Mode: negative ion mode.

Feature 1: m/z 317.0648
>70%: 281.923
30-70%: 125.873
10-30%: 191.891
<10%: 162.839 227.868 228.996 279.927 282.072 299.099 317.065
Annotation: Reads as inorganic or metal-containing ion. Energy setting: 10.

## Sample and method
Organism listed for the study: Homo sapiens
Study: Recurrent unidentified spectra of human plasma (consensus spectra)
